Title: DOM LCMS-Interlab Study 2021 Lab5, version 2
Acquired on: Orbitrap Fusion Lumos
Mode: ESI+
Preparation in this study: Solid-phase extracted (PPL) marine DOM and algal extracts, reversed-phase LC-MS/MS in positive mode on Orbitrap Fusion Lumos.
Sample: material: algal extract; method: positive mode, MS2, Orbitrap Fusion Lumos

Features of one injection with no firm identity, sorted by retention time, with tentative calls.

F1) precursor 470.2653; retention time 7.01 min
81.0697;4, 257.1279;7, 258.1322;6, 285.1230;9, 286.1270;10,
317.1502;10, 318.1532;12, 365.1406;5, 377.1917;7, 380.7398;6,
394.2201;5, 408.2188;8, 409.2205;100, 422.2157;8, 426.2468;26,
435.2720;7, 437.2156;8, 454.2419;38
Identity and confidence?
Ion formula C26H36N3O5+; adduct and structure open. A better scan would help confirm this. Some main peaks are unassigned, so the spectrum may be mixed.

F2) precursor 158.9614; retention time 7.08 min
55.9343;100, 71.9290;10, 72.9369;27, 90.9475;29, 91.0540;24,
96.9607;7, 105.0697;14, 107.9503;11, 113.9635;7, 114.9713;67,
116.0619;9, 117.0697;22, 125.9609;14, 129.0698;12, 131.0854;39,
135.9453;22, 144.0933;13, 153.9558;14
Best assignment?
Reads as inorganic or metal-containing ion. Confidence 0.80.

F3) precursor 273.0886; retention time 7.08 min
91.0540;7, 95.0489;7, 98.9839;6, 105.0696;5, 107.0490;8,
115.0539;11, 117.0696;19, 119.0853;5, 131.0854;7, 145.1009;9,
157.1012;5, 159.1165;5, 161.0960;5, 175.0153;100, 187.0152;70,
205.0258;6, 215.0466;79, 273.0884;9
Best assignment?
Peaks explained: 215.0466 C9H12O4P+, 187.0152 C7H8O4P+, 175.0153 C6H8O4P+, 145.1009 C11H13+, 117.0696 C9H9+, 115.0539 C9H7+. Best ion formula, uncertain: C12H18O5P+. Confidence 0.78.

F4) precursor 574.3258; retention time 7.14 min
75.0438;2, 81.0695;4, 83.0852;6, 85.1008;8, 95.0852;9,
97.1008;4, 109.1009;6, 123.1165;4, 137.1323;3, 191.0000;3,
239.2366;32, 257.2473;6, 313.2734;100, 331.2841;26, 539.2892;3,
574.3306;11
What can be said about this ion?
Tentatively the lipid SQMG 16:0 (C25H48O11S, [M+NH4]+). Confidence 0.59.

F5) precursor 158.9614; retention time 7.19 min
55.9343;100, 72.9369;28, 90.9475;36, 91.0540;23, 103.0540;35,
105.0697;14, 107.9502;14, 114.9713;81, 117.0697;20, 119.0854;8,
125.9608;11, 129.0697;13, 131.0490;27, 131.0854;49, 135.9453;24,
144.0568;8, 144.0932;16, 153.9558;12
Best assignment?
Reads as inorganic or metal-containing ion. Confidence 0.80.

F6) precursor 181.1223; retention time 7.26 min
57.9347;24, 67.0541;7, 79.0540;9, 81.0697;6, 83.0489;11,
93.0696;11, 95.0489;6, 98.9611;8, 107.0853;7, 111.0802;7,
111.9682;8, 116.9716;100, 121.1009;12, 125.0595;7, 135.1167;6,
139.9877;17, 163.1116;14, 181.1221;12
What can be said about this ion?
Precursor loses H2O to 163.1116, C2H4O2 to 121.1009. C11H17O2+; most likely C11H16O2 as [M+H]+. No structure assigned. Some main peaks are unassigned, so the spectrum may be mixed.

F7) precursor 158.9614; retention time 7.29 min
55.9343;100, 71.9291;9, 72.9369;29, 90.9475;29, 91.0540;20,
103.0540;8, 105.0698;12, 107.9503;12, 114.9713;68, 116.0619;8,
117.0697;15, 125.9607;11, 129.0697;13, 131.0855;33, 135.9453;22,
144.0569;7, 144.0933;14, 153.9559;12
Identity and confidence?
Reads as inorganic or metal-containing ion. Confidence 0.80.

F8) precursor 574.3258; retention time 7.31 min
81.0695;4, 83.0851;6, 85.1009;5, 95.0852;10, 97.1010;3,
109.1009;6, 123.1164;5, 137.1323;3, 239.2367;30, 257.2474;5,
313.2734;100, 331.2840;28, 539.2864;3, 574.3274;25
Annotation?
Tentatively the lipid SQMG 16:0 (C25H48O11S, [M+NH4]+). Confidence 0.59.

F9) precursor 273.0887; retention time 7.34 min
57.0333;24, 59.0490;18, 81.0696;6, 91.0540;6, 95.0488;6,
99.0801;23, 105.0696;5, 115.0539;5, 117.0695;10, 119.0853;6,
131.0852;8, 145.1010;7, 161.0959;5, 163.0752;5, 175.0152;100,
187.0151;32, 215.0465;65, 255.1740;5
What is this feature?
Low-mass fragments fit 145.1010 C11H13+, 131.0852 C10H11+, 119.0853 C9H11+, 117.0695 C9H9+, 99.0801 C6H11O+, 95.0488 C6H7O+, 59.0490 C3H7O+, 57.0333 C3H5O+. Candidate ion formulas, none certain: C12H18O5P+ (score 0.47, explains 91%); C13H18ClO4+ (score 0.12, explains 97%). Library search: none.

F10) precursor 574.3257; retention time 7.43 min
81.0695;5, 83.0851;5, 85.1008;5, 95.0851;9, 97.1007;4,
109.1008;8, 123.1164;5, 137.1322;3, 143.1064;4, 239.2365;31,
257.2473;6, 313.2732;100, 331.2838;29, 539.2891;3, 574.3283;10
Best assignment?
Tentatively the lipid SQMG 16:0 (C25H48O11S, [M+NH4]+). Confidence 0.59.

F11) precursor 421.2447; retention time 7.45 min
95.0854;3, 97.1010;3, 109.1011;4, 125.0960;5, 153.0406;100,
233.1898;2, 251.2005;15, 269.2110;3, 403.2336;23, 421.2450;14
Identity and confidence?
Precursor loses H2O to 403.2336. C21H33N4O5+; most likely C21H32N4O5 as [M+H]+. No structure assigned. Confidence 0.86.

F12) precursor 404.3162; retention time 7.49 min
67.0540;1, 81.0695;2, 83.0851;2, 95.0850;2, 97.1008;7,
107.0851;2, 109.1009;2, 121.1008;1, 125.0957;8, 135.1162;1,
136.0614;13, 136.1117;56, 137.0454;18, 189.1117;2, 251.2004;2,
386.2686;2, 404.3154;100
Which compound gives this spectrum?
Ion formula C25H42NO3+; adduct and structure open. A better scan would help confirm this. Confidence 0.94.

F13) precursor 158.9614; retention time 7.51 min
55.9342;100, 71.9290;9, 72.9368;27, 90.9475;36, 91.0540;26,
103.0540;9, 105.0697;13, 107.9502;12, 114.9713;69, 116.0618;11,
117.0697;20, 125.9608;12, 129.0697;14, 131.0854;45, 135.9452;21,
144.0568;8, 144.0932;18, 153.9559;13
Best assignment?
Reads as inorganic or metal-containing ion. Confidence 0.80.

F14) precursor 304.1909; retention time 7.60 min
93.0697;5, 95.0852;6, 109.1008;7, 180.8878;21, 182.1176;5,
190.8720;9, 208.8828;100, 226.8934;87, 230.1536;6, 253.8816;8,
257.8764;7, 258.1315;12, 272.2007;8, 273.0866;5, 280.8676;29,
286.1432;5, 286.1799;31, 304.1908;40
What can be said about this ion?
Precursor loses H2O to 286.1799. Low-mass fragments fit 109.1008 C8H13+, 95.0852 C7H11+. No confident formula. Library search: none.

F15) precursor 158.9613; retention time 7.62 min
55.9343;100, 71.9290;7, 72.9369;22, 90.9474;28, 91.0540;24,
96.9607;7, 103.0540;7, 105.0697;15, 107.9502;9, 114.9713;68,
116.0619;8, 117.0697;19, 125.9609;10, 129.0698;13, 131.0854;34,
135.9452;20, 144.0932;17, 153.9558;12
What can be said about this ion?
Reads as inorganic or metal-containing ion. Confidence 0.80.

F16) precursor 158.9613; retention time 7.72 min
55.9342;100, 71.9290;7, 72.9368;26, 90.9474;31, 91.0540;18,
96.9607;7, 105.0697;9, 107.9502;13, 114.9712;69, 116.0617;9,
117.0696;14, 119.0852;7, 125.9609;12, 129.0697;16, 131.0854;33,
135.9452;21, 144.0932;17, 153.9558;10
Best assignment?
Reads as inorganic or metal-containing ion. Confidence 0.80.

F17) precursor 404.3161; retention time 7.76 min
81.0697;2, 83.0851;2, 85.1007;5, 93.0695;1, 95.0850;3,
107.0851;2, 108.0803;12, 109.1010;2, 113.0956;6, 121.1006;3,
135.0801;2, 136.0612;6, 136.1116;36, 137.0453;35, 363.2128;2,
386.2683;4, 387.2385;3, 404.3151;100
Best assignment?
Ion formula C25H42NO3+; adduct and structure open. A better scan would help confirm this. Confidence 0.95.

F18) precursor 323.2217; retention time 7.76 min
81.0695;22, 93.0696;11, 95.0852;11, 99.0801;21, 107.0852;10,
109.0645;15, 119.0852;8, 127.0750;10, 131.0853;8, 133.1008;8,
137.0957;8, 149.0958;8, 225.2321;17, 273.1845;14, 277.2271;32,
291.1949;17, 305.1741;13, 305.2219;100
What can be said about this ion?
Precursor loses CH4O to 291.1949. C19H31O4+; most likely C19H30O4 as [M+H]+. No structure assigned.

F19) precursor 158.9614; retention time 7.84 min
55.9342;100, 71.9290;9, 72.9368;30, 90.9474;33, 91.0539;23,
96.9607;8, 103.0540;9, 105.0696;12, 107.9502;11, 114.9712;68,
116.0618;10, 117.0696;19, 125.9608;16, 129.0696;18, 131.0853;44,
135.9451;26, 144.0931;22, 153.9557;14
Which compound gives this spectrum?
Reads as inorganic or metal-containing ion. Confidence 0.80.

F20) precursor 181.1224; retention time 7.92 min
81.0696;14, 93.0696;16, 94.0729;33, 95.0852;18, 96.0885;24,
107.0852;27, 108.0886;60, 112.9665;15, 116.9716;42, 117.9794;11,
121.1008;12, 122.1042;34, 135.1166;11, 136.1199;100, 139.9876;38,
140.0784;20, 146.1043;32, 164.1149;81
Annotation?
Precursor loses CH2O2 to 135.1166, C2H4O2 to 121.1008. C11H17O2+; most likely C11H16O2 as [M+H]+. No structure assigned. Some main peaks are unassigned, so the spectrum may be mixed.

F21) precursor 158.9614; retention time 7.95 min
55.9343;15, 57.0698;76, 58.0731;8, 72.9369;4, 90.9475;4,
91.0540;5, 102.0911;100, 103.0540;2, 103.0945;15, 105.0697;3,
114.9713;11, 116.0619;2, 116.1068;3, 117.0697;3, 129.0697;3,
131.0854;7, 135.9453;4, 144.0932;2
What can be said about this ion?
Likely iron adduct ion: FeC3H5NO3+. A better scan would help confirm this. Confidence 0.95.

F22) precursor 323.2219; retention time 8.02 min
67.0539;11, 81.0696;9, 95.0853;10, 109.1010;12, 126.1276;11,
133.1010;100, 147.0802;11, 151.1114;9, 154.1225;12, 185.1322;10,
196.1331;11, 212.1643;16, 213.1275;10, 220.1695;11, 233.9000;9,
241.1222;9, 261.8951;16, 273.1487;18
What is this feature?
Best ion formula, uncertain: C19H31O4+. Confidence 0.65.

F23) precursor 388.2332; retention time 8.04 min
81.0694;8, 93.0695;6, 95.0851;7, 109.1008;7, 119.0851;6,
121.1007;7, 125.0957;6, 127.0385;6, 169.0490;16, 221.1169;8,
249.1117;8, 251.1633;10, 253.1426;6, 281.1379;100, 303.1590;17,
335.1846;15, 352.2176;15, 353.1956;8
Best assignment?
C19H34NO7+; most likely C19H30O7 as [M+NH4]+. No structure assigned.

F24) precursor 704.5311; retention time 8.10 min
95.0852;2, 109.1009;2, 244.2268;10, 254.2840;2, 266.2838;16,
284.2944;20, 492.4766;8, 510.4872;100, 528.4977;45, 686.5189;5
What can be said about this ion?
Precursor loses C6H8O6 to 528.4977. Tentatively Alpha-Galactouronosylceramide II, CCCCCCCCCCCCCCCC(O)C(COC1OC(C(=O)O)C(O)C(O)C1O)NC(=O)C(O)CCCCCCCCCCCC or a related isomer (C38H73NO10, [M+H]+). Confidence 0.69.
Candidates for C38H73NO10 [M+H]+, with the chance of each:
Alpha-Galactouronosylceramide II, CCCCCCCCCCCCCCCC(O)C(COC1OC(C(=O)O)C(O)C(O)C1O)NC(=O)C(O)CCCCCCCCCCCC: 69%
not listed: 31%

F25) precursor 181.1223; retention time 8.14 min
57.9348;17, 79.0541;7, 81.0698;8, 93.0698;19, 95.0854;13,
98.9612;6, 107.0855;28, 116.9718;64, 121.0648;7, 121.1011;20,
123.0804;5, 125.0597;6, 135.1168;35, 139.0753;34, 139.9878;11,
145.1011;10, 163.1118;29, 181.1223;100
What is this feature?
Precursor loses H2O to 163.1118, C3H6 to 139.0753, CH2O2 to 135.1168, C2H4O2 to 121.1011. [M+H]+ of C11H16O2, probably Dihydroactinidiolide, CC1(C)CCCC2(C)OC(=O)C=C12. Confidence 0.87.
Candidates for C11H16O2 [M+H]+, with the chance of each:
Dihydroactinidiolide, CC1(C)CCCC2(C)OC(=O)C=C12: 87%
not listed: 13%
